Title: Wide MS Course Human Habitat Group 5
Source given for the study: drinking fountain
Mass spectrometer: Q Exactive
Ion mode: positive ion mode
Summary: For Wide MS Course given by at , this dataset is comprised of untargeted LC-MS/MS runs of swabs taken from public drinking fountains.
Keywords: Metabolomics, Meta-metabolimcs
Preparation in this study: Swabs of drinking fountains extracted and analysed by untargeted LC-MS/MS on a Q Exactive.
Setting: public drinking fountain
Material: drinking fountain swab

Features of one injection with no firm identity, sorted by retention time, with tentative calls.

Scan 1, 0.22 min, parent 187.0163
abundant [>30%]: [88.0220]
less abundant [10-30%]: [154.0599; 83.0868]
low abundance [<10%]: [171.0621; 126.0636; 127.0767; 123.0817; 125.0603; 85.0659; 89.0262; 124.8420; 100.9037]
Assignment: Tentative formulas, best first: C6H7N2O3S+ 0.09.

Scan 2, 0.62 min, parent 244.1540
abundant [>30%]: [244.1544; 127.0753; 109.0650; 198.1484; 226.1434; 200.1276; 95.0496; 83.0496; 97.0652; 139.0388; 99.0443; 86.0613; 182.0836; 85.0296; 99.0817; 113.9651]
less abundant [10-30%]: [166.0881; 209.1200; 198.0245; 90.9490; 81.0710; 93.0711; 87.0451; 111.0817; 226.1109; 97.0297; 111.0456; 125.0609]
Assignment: Ion formula C12H22NO4+; adduct and structure open.

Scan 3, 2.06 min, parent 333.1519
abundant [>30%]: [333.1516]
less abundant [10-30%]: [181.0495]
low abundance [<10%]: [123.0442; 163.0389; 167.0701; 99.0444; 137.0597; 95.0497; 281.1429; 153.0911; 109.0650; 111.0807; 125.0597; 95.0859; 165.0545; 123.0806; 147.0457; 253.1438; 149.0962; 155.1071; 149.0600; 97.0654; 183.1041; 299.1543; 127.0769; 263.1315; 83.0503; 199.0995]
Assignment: Fragments with one fitting formula: 155.1071 C9H15O2+, 153.0911 C9H13O2+, 149.0962 C10H13O+, 125.0597 C7H9O2+, 123.0442 C7H7O2+, 111.0807 C7H11O+, 109.0650 C7H9O+, 99.0444 C5H7O2+, 97.0654 C6H9O+, 95.0859 C7H11+, 95.0497 C6H7O+. Tentative formulas, best first: C13H26NaO8+ 0.21.

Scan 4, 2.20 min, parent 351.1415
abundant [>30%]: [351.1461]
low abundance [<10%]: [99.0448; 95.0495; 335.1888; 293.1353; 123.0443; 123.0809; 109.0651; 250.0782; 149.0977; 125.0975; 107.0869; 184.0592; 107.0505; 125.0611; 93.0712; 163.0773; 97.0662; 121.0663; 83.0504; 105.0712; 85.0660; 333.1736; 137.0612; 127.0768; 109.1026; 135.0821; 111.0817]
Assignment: Fragments with one fitting formula: 123.0443 C7H7O2+, 109.0651 C7H9O+, 95.0495 C6H7O+.

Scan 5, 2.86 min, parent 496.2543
abundant [>30%]: [107.0495 [C7H7O+]; 151.0389 [C8H7O3+]]
less abundant [10-30%]: [187.1117 [C13H15O+]; 281.1537; 133.0648 [C9H9O+]; 147.0803 [C10H11O+]]
low abundance [<10%]: [108.0528; 181.0495 [C9H9O4+]; 185.0809 [C9H13O4+]; 161.0960 [C11H13O+]; 282.1567; 169.0496 [C8H9O4+]; 299.1636 [C19H23O3+]; 496.2562 [C25H38NO9+ precursor]; 188.1151; 145.0666; 152.0424; 121.0648; 153.0545; 125.0600; 295.0815; 447.3469; 137.0596; 99.0445; 134.0683; 109.0651]
Assignment: [M+NH4]+ of C25H34O9; a weak lead is OCC1OC(OC(CCc2ccc(O)cc2)CC(O)CCc2ccc(O)cc2)C(O)C(O)C1O or something close to it.
Structure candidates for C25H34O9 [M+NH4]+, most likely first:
- 0.51 OCC1OC(OC(CCc2ccc(O)cc2)CC(O)CCc2ccc(O)cc2)C(O)C(O)C1O
- 0.06 OCC1OC(OC(CCc2ccc(O)cc2)C(O)CCCc2ccc(O)cc2)C(O)C(O)C1O
- 0.43 other

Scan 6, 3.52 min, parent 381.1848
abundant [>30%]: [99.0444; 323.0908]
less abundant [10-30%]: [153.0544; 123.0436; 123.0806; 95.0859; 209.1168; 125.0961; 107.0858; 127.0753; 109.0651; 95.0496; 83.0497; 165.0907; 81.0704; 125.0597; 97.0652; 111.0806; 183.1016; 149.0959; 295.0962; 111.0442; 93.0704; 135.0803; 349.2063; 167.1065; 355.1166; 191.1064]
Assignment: Fragments with one fitting formula: 153.0544 C8H9O3+, 149.0959 C10H13O+, 127.0753 C7H11O2+, 125.0597 C7H9O2+, 111.0806 C7H11O+, 111.0442 C6H7O2+, 109.0651 C7H9O+, 107.0858 C8H11+, 99.0444 C5H7O2+, 97.0652 C6H9O+, 95.0859 C7H11+, 95.0496 C6H7O+, 93.0704 C7H9+, 83.0497 C5H7O+, 81.0704 C6H9+.

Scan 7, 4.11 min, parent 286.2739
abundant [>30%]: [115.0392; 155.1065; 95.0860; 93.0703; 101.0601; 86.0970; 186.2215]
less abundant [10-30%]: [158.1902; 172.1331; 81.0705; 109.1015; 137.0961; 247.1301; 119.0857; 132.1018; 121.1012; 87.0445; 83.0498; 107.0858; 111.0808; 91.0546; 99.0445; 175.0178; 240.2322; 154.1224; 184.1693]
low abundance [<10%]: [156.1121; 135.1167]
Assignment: Neutral losses: C2H6O to 240.2322. Fragments with one fitting formula: 172.1331 C9H18NO2+, 158.1902 C10H24N+, 132.1018 C6H14NO2+, 101.0601 C5H9O2+, 87.0445 C4H7O2+, 86.0970 C5H12N+. Often a marker: 86.0970 (leucine or isoleucine immonium); isomers are possible.

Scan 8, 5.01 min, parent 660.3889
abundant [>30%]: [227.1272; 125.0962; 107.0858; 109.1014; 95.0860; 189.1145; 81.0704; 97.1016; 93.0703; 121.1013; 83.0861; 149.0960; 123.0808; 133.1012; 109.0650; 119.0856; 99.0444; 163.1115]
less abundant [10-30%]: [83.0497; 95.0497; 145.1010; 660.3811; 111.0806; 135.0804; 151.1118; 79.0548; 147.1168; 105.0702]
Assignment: Tentative formulas, best first: C40H54NO7+ 0.57. If right, neutral C40H53NO7, [M+H]+. Assuming C40H54NO7+: main product ions: 227.1272 C12H19O4+, 163.1115 C11H15O+, 151.1118 C10H15O+, 149.0960 C10H13O+, 147.1168 C11H15+, 145.1010 C11H13+, 133.1012 C10H13+, 119.0856 C9H11+, 111.0806 C7H11O+, 109.1014 C8H13+, 109.0650 C7H9O+, 107.0858 C8H11+, 105.0702 C8H9+, 99.0444 C5H7O2+, 97.1016 C7H13+, 95.0860 C7H11+, 95.0497 C6H7O+, 93.0703 C7H9+, 83.0861 C6H11+, 83.0497 C5H7O+, 81.0704 C6H9+, 79.0548 C6H7+.

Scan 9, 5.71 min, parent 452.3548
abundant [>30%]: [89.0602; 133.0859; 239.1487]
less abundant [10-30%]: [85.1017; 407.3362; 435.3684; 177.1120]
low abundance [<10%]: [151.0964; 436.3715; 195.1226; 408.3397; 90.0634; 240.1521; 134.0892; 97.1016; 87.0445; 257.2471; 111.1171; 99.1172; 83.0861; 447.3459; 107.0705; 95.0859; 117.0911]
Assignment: Fragments with one fitting formula: 151.0964 C6H15O4+, 133.0859 C6H13O3+, 89.0602 C4H9O2+, 85.1017 C6H13+. Often a marker: 133.0859 (polyethylene glycol unit), 89.0602 (polyethylene glycol unit); isomers are possible.

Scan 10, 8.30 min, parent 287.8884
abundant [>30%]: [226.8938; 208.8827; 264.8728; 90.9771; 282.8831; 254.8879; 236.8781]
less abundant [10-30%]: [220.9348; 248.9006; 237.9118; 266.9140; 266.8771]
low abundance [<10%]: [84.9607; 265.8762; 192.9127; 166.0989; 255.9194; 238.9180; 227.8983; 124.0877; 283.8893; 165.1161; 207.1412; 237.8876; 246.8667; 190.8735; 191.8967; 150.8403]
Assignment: Likely inorganic or metal-containing ion.
